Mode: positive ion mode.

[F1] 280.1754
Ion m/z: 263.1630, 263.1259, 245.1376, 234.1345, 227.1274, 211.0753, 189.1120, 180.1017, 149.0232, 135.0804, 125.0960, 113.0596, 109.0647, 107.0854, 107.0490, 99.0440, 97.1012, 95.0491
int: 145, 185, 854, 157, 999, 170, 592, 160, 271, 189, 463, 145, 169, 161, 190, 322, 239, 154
label: -, -, C12H21O5+ loss of H2O + NH3, -, C12H19O4+ loss of 2 H2O + NH3, -, C9H17O4+ loss of C3H9NO2, C10H14NO2+, -, C9H11O+, C8H13O+, C6H9O2+, C7H9O+, C8H11+, C7H7O+, C5H7O2+, C7H13+, C6H7O+
Call: Best ion formula, uncertain: C12H26NO6+. Elutes at 203 s.

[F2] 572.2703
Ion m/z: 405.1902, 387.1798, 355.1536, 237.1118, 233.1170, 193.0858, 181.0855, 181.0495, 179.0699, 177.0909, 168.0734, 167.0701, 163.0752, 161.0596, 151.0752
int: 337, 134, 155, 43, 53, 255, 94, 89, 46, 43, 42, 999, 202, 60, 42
label: C22H29O7+, -, -, C13H17O4+, C14H17O3+, C11H13O3+, C10H13O3+, C9H9O4+, C10H11O3+, C11H13O2+, -, C9H11O3+, C10H11O2+, C10H9O2+, C9H11O2+
Call: [M+NH4]+ of C27H38O12; a weak lead is Ssioriside, COc1cc(CC(CO)C(COC2OCC(O)C(O)C2O)Cc2cc(OC)c(O)c(OC)c2)cc(OC)c1O or something close to it. Class: Lignan glycosides. Elutes at 204 s.
Ranked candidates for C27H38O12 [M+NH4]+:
Ssioriside, COc1cc(CC(CO)C(COC2OCC(O)C(O)C2O)Cc2cc(OC)c(O)c(OC)c2)cc(OC)c1O 0.69
something else 0.31

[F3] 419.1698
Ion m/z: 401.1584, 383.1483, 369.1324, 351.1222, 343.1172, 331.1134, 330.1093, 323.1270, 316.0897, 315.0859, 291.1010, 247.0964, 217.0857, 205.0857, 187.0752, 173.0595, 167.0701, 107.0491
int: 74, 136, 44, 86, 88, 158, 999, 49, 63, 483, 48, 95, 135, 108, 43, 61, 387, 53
label: C22H25O7+ loss of H2O, C22H23O6+ loss of 2 H2O, C21H21O6+ loss of CH6O2, C21H19O5+ loss of CH8O3, C19H19O6+ loss of C3H8O2, -, C18H18O6+•, C20H19O4+ loss of C2H8O4, -, C17H15O6+, C19H15O3+, C14H15O4+, C13H13O3+, C12H13O3+, C12H11O2+, C11H9O2+, C9H11O3+, C7H7O+
Call: [M+H]+ of C22H26O8; probably syringaresinol, COc1cc(C2OCC3C(c4cc(OC)c(O)c(OC)c4)OCC23)cc(OC)c1O or a near isomer. Elutes at 205 s.
Ranked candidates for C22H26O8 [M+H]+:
syringaresinol, COc1cc(C2OCC3C(c4cc(OC)c(O)c(OC)c4)OCC23)cc(OC)c1O 0.43
something else 0.57

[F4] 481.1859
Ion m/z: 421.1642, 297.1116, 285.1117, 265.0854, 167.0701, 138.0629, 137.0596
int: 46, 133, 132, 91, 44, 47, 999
label: C25H25O6+ loss of C2H4O2, C18H17O4+, C17H17O4+, C17H13O3+, C9H11O3+, -, C8H9O2+
Call: Likely formula C27H28O8 ([M+H]+, ion C27H29O8+). Elutes at 205 s.

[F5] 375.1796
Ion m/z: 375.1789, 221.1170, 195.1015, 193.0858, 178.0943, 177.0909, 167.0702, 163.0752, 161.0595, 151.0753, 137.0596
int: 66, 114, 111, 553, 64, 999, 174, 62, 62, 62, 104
label: precursor, C13H17O3+, C11H15O3+, C11H13O3+, -, C11H13O2+, C9H11O3+, C10H11O2+, C10H9O2+, C9H11O2+, C8H9O2+
Call: Likely formula C21H26O6 ([M+H]+, ion C21H27O6+). Elutes at 207 s.
Ranked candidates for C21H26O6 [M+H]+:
Hexahydrocurcumin, COc1cc(CCC(=O)CC(O)CCc2ccc(O)c(OC)c2)ccc1O 0.05
CC=Cc1cc(OC)c(O)c(C(CO)Cc2cc(OC)c(O)c(OC)c2)c1 0.04
COc1cc(C2Oc3c(OC)cc(CCCO)cc3C2C)cc(OC)c1O (in silico) 0.04
something else 0.87

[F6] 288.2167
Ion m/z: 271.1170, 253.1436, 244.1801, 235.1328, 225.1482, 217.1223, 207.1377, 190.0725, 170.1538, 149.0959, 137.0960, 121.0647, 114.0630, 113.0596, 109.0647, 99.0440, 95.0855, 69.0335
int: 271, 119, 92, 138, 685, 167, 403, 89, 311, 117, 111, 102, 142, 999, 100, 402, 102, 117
label: -, -, -, -, C13H21O3+ loss of C2H9NO, -, C13H19O2+ loss of C2H11NO2, -, C10H20NO+, C10H13O+, C9H13O+, C8H9O+, -, C6H9O2+, C7H9O+, C5H7O2+, C7H11+, C4H5O+
Call: Best ion formula, uncertain: C15H30NO4+. Elutes at 209 s.

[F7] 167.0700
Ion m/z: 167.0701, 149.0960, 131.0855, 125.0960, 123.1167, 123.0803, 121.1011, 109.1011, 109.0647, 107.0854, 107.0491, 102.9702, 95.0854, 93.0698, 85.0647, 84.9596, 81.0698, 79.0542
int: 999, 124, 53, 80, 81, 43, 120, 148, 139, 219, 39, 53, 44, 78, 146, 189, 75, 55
label: precursor, -, -, -, -, C8H11O+ loss of CO2, -, -, C7H9O+ loss of C2H2O2, -, C7H7O+ loss of C2H4O2, -, C7H11+ loss of C2O3, C7H9+ loss of C2H2O3, C5H9O+ loss of C4H2O2, -, C6H9+ loss of C3H2O3, C6H7+ loss of C3H4O3
Call: Likely formula C9H10O3 ([M+H]+, ion C9H11O3+). Elutes at 209 s.

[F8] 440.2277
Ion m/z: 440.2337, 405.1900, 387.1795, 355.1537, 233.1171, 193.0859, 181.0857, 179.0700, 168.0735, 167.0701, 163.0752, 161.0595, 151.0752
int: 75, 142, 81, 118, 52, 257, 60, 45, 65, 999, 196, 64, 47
label: -, C22H29O7+ loss of H2O + NH3, C22H27O6+ loss of 2 H2O + NH3, C21H23O5+ loss of CH11NO3, C14H17O3+, C11H13O3+, C10H13O3+, C10H11O3+, -, C9H11O3+, C10H11O2+, C10H9O2+, C9H11O2+
Call: [M+NH4]+ of C22H30O8; best candidate, uncertain: 5,5'-Dimethoxysecoisolariciresinol, COc1cc(CC(CO)C(CO)Cc2cc(OC)c(O)c(OC)c2)cc(OC)c1O. Class: Dibenzylbutane lignans. Elutes at 209 s.
Ranked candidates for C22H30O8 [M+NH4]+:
5,5'-Dimethoxysecoisolariciresinol, COc1cc(CC(CO)C(CO)Cc2cc(OC)c(O)c(OC)c2)cc(OC)c1O 0.53
something else 0.47

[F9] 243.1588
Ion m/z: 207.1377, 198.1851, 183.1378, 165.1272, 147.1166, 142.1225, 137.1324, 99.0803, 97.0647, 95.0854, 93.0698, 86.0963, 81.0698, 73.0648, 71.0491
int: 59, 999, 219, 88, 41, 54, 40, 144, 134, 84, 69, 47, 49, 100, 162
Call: Likely formula C13H22O4 ([M+H]+, ion C13H23O4+). Some main peaks are unassigned, so the spectrum may be mixed. Elutes at 210 s.

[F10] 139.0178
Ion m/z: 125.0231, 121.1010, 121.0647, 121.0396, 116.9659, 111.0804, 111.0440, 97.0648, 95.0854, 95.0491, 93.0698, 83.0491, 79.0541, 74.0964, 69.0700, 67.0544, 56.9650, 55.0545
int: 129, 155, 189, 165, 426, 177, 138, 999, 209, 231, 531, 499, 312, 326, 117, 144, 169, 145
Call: Low-mass fragments fit 55.0545 C4H7+. Elutes at 210 s.

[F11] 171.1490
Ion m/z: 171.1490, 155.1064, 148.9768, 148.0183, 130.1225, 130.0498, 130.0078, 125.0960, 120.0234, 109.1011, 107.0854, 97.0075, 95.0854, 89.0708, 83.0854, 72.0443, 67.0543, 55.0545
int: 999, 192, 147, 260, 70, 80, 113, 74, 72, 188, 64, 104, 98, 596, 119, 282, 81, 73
label: precursor, -, -, -, C7H16NO+ loss of C2H3N, -, -, C8H13O+ loss of CH6N2, -, C8H13+ loss of CH6N2O, C8H11+ loss of CH8N2O, -, C7H11+ loss of C2H8N2O, C3H9N2O+ loss of C6H10, C6H11+ loss of C3H8N2O, C3H6NO+ loss of C6H13N, C5H7+, C4H7+
Call: Likely formula C9H18N2O ([M+H]+, ion C9H19N2O+). Elutes at 210 s.

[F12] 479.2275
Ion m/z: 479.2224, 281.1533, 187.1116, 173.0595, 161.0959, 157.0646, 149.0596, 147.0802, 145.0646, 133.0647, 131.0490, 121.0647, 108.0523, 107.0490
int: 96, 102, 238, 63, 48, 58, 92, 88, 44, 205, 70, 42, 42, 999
label: precursor, C19H21O2+, C13H15O+, C11H9O2+, C11H13O+, C11H9O+, C9H9O2+, C10H11O+, C10H9O+, C9H9O+, C9H7O+, C8H9O+, -, C7H7O+
Call: [M+H]+ of C25H34O9; a weak lead is OCC1OC(OC(CCc2ccc(O)cc2)CC(O)CCc2ccc(O)cc2)C(O)C(O)C1O or something close to it. Elutes at 211 s.
Ranked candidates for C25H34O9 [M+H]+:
OCC1OC(OC(CCc2ccc(O)cc2)CC(O)CCc2ccc(O)cc2)C(O)C(O)C1O 0.59
OCC1OC(OC(CCCCc2ccc(O)c(O)c2)CCc2ccc(O)cc2)C(O)C(O)C1O 0.05
something else 0.36

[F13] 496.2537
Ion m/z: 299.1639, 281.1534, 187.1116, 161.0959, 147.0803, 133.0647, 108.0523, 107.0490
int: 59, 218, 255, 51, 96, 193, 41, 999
label: C19H23O3+, -, C13H15O+, C11H13O+, C10H11O+, C9H9O+, -, C7H7O+
Call: [M+NH4]+ of C25H34O9; a weak lead is OCC1OC(OC(CCc2ccc(O)cc2)CC(O)CCc2ccc(O)cc2)C(O)C(O)C1O or something close to it. Elutes at 212 s.
Ranked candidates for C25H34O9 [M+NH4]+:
OCC1OC(OC(CCc2ccc(O)cc2)CC(O)CCc2ccc(O)cc2)C(O)C(O)C1O 0.52
OCC1OC(OC(CCc2ccc(O)cc2)C(O)CCCc2ccc(O)cc2)C(O)C(O)C1O 0.06
something else 0.42

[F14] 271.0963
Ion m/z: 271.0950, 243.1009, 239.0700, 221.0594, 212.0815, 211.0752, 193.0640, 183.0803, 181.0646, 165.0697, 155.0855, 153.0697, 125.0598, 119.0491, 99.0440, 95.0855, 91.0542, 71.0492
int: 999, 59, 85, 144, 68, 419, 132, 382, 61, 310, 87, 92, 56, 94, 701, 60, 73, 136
label: precursor, C15H15O3+ loss of CO, C15H11O3+ loss of CH4O, C15H9O2+ loss of CH6O2, -, C14H11O2+ loss of C2H4O2, C14H9O+ loss of C2H6O3, C13H11O+ loss of C3H4O3, C13H9O+ loss of C3H6O3, C13H9+, C12H11+, C12H9+, C7H9O2+, C8H7O+, C5H7O2+, -, C7H7+, C4H7O+
Call: [M+H]+ of C16H14O4; a weak lead is COc1cc(C=Cc2ccc(O)c(C=O)c2)ccc1O or something close to it. Class: Stilbenes. Elutes at 212 s.
Ranked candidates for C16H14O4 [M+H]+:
COc1cc(C=Cc2ccc(O)c(C=O)c2)ccc1O 0.12
COc1cc(C=Cc2ccc(O)cc2)cc(C=O)c1O (in silico) 0.05
something else 0.83

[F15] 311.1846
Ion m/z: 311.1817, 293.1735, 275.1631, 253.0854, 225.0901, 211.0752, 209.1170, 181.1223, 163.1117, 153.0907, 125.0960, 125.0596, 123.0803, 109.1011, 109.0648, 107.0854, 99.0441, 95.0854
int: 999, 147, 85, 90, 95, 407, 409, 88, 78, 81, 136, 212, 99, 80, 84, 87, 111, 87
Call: Probably not a sample metabolite as such: calcium adduct ion, CaC11H31N2O5+. Elutes at 213 s.

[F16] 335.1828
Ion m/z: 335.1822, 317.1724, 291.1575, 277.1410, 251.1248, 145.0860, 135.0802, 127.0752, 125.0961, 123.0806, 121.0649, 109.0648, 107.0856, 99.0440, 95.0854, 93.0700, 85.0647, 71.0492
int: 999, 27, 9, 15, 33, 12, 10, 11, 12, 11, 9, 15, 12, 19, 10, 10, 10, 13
label: precursor, C17H26NaO4+ loss of H2O, C15H24NaO4+ loss of C2H4O, C14H22NaO4+ loss of C3H6O, C12H20NaO4+ loss of C5H8O, C7H13O3+, C9H11O+, C7H11O2+, C8H13O+, C8H11O+, C8H9O+, C7H9O+, C8H11+, C5H7O2+, C7H11+, C7H9+, C5H9O+, C4H7O+
Call: Likely formula C17H28O5 ([M+Na]+, ion C17H28NaO5+). A better scan would help confirm this. Elutes at 213 s.

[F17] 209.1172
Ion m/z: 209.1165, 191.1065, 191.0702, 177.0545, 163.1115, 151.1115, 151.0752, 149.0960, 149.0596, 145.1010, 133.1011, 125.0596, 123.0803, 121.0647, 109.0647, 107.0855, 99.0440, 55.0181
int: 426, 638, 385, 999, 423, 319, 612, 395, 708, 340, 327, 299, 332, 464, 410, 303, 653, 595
label: precursor, C12H15O2+ loss of H2O, -, -, C11H15O+ loss of CH2O2, C10H15O+ loss of C2H2O2, C9H11O2+ loss of C3H6O, C10H13O+ loss of C2H4O2, C9H9O2+ loss of C3H8O, C11H13+ loss of CH2O2 + H2O, C10H13+ loss of C2H4O3, C7H9O2+ loss of C5H8O, C8H11O+ loss of C4H6O2, C8H9O+ loss of C4H8O2, C7H9O+, C8H11+, C5H7O2+, C3H3O+
Call: Composition C12H17O3+; not identified further. Elutes at 214 s.

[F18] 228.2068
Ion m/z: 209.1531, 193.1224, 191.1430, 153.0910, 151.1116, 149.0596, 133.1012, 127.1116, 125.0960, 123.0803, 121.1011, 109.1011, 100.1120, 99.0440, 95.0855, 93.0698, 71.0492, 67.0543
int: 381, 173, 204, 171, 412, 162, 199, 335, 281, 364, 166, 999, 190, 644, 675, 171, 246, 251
label: -, -, -, -, -, -, -, C8H15O+, C8H13O+, C8H11O+, C9H13+, C8H13+, C6H14N+, -, C7H11+, C7H9+, C4H7O+, C5H7+
Call: Best ion formula, uncertain: C12H26N3O+. The call may need more than this one scan. Elutes at 215 s.

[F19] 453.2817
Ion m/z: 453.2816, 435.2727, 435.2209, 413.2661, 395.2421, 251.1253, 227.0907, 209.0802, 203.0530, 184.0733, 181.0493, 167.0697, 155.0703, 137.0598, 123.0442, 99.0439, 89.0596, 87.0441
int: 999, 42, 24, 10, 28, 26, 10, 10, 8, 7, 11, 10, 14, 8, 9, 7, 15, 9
label: precursor, C23H40NaO6+ loss of H2O, -, -, -, C12H20NaO4+, C11H15O5+, C11H13O4+, C6H12NaO6+, C9H12O4+•, C9H9O4+, C9H11O3+, C8H11O3+, C8H9O2+, C7H7O2+, C5H7O2+, C4H9O2+, C4H7O2+
Call: Best ion formula, uncertain: C23H42NaO7+. A better scan would help confirm this. Elutes at 215 s.

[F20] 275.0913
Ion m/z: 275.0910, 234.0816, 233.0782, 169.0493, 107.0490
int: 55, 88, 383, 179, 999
label: precursor, -, -, C8H9O4+ (*CC(=O)c1c(O)cc(O)cc1O), C7H7O+ hydroxybenzyl
Call: [M+H]+ of C15H14O5, probably phloretin, O=C(CCc1ccc(O)cc1)c1c(O)cc(O)cc1O. Class: Linear 1,3-diarylpropanoids. Elutes at 216 s.
Ranked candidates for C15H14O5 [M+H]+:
phloretin, O=C(CCc1ccc(O)cc1)c1c(O)cc(O)cc1O 0.90
something else 0.10

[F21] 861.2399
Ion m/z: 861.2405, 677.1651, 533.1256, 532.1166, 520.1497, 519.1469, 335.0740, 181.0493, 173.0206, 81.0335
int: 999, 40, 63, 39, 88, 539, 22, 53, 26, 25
label: precursor, -, C23H26NaO13+, -, -, C23H28NaO12+, C14H16NaO8+, C9H9O4+, C8H6NaO3+, C5H5O+
Call: Likely formula C38H46O21 ([M+Na]+, ion C38H46NaO21+). This ion alone may not settle the call. Elutes at 220 s.

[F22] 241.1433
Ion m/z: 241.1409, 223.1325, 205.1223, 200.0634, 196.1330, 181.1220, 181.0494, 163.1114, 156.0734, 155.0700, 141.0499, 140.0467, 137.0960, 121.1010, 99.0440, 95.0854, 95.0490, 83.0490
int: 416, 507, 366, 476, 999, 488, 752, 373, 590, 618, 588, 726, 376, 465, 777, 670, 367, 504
label: precursor, C13H19O3+ loss of H2O, C13H17O2+ loss of 2 H2O, -, -, C11H17O2+ loss of C2H4O2, -, C11H15O+ loss of C2H6O3, -, C8H11O3+ loss of C5H10O, -, C7H8O3+•, C9H13O+, C9H13+, C5H7O2+, C7H11+, C6H7O+, C5H7O+
Call: Likely formula C13H20O4 ([M+H]+, ion C13H21O4+). Elutes at 220 s.

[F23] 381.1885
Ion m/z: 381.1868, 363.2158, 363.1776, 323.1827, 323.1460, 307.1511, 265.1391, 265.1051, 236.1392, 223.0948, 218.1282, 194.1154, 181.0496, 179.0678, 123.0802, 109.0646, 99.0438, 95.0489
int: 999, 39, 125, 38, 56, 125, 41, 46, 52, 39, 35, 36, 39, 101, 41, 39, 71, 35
label: precursor, -, C18H28NaO6+ loss of H2O, C16H28NaO5+ loss of C2H2O2, C15H24NaO6+ loss of C3H6O, C15H24NaO5+ loss of C3H6O2, -, C12H18NaO5+, -, C10H16NaO4+, -, -, C9H9O4+, C8H12NaO3+, C8H11O+, C7H9O+, C5H7O2+, C6H7O+
Call: Best ion formula, uncertain: C18H30NaO7+. Elutes at 220 s.

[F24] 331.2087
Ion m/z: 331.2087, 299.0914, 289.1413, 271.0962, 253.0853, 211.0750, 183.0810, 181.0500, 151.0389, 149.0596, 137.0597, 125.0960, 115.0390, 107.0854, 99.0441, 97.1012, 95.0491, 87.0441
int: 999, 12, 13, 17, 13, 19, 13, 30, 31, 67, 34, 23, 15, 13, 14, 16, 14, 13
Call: Composition C15H32NaO6+; not identified further. This ion alone may not settle the call. Elutes at 222 s.

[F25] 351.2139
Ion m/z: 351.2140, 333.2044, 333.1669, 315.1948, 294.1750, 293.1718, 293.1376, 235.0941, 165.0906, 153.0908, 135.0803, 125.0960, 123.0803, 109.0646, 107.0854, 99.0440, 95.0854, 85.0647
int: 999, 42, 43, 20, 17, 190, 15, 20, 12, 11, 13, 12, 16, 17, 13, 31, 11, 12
label: precursor, C18H30NaO4+ loss of H2O, -, -, -, C15H26NaO4+ loss of C3H6O, -, C11H16NaO4+, C10H13O2+, C9H13O2+, C9H11O+, C8H13O+, C8H11O+, C7H9O+, C8H11+, C5H7O2+, C7H11+, C5H9O+
Call: Best ion formula, uncertain: C18H32NaO5+. Elutes at 223 s.

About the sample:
Source given for the study: built environment
Instrument: Q Exactive
Setting: teaching building
Extract: 50% ethanol
Surface location: garbage_can
Material: plastic surface swab
Method: C18 positive ESI Q Exactive Plus
Dataset: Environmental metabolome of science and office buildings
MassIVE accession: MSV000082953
